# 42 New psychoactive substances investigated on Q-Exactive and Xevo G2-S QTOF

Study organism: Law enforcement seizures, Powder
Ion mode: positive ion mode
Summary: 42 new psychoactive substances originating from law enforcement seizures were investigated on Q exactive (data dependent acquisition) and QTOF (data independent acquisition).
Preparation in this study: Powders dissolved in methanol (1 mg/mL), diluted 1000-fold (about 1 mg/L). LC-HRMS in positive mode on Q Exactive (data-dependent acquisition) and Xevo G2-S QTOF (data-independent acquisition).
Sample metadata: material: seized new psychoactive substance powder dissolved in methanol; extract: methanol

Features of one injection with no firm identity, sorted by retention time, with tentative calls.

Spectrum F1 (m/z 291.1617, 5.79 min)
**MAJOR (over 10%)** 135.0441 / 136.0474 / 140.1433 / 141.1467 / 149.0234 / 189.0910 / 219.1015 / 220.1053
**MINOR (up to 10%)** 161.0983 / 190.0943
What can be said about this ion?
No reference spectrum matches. Formula: undetermined.

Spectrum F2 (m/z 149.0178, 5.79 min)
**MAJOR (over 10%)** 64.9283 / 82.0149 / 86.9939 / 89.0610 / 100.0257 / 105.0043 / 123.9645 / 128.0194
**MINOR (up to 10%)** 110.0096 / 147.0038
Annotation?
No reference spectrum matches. Formula: undetermined.

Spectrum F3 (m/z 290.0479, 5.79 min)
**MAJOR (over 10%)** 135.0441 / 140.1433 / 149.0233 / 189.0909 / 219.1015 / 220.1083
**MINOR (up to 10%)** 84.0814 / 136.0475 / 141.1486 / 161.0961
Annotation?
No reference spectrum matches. Formula: undetermined. Fragments with one fitting formula: 84.0814 C5H10N+.

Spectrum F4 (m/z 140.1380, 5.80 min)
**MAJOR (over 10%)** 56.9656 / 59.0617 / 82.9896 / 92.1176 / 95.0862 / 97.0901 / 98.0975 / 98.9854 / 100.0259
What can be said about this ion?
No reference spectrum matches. Formula: undetermined.

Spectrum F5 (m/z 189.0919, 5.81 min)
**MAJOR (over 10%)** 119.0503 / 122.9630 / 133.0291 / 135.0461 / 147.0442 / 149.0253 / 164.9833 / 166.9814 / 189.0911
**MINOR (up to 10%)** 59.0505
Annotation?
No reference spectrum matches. Formula: undetermined. Neutral losses: C4H8 to 133.0291. Fragments with one fitting formula: 59.0505 C3H7O+.

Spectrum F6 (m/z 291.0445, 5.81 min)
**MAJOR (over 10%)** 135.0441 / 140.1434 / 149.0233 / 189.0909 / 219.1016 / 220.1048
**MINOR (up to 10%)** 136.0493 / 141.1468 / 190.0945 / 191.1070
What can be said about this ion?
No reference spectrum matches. Formula: undetermined.

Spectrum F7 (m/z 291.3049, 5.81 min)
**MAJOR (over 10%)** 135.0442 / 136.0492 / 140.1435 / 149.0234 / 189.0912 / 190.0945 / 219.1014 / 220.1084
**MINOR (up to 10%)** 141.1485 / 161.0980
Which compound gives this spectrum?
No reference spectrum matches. Formula: undetermined.

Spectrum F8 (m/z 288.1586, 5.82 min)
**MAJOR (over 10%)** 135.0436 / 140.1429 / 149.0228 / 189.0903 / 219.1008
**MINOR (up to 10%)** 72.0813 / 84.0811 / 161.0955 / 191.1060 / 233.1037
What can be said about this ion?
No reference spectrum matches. Formula candidates: C17H22NO3+, score 0.86. Top candidate: [M+H]+ of C17H21NO3. Under C17H22NO3+: main product ions: 219.1008 C13H15O3+, 191.1060 C12H15O2+, 189.0903 C12H13O2+, 161.0955 C11H13O+, 149.0228 C8H5O3+, 140.1429 C9H18N+, 135.0436 C8H7O2+, 84.0811 C5H10N+, 72.0813 C4H10N+.

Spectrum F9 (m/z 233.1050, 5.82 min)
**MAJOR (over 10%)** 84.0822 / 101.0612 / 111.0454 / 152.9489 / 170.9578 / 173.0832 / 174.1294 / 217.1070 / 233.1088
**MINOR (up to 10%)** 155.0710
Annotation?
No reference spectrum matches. Formula: undetermined. Neutral losses: C2H4O2 to 173.0832. Fragments with one fitting formula: 101.0612 C5H9O2+, 84.0822 C5H10N+.

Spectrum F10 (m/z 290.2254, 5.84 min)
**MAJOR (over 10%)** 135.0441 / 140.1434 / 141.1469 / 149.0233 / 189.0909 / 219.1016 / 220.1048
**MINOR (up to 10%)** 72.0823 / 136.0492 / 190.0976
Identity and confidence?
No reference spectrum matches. Formula: undetermined. Fragments with one fitting formula: 140.1434 C9H18N+, 72.0823 C4H10N+.

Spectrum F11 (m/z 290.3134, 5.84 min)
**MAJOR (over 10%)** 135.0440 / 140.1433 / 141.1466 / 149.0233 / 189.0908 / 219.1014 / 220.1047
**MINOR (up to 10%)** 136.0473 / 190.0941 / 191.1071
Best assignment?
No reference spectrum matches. Formula: undetermined.

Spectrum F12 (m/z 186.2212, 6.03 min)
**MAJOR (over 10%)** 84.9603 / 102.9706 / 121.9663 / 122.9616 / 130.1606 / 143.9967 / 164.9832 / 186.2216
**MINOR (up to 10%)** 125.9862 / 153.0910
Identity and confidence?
Best ion formula, uncertain: C12H28N+. The call may need more than this one scan. Some main peaks are unassigned, so the spectrum may be mixed.

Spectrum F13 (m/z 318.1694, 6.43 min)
**MAJOR (over 10%)** 84.0814 [C5H10N+] / 149.0233 [C8H5O3+] / 318.1707 [C18H24NO4+ (precursor)]
**MINOR (up to 10%)** 180.1017 / 293.7091
Best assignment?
Best ion formula, uncertain: C18H24NO4+. (p = 0.76)

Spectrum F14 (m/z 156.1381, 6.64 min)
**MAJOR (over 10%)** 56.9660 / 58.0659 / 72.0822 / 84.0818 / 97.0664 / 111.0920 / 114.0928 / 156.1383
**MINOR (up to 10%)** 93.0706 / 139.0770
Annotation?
Composition C9H18NO+; not identified further.

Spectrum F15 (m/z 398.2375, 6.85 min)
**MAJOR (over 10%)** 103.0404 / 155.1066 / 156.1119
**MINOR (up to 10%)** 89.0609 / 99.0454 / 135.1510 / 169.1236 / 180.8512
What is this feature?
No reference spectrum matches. Formula candidates: C17H36NO9+, score 0.49; C21H36NO4S+, score 0.25. Fragments with one fitting formula: 99.0454 C5H7O2+, 89.0609 C4H9O2+.
